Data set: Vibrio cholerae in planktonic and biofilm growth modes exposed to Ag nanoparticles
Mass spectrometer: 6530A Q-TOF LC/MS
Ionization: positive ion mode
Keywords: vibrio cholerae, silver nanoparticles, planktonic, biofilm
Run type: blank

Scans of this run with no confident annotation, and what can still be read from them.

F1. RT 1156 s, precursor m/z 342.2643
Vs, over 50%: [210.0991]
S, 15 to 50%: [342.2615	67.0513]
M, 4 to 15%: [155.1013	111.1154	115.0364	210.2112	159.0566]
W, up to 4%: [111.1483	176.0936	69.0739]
Ion formula probably C19H36NO4+. This scan alone may not settle the call. Some main peaks are unassigned, so the spectrum may be mixed.

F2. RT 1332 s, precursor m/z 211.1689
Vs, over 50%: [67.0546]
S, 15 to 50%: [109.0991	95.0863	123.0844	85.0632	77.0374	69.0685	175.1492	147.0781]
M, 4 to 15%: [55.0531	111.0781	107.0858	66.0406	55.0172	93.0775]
Ion C13H23O2+, likely [M+H]+ of C13H22O2; structure open.
Chance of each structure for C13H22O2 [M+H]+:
1,5-Dimethyl-1-vinylhex-4-enyl propionate, C=CC(C)(CCC=C(C)C)OC(=O)CC, p=0.30
UNII-QD67606M0E, CC1(C)CCCC2(C)CCOC(=O)CC12, p=0.07
something else, p=0.63

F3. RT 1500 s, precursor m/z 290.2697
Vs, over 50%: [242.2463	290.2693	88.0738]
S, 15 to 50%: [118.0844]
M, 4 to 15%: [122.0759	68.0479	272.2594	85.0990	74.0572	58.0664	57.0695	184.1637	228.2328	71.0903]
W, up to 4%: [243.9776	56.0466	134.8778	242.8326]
Tentatively N,N-bis(2-hydroxyethyl)dodecan-1-amine oxide, CCCCCCCCCCCC[N+]([O-])(CCO)CCO or a related isomer (C16H35NO3, [M+H]+). Likely class: Organonitrogen compounds. This scan alone may not settle the call.
Chance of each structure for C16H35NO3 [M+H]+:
N,N-bis(2-hydroxyethyl)dodecan-1-amine oxide, CCCCCCCCCCCC[N+]([O-])(CCO)CCO, p=0.50
something else, p=0.50
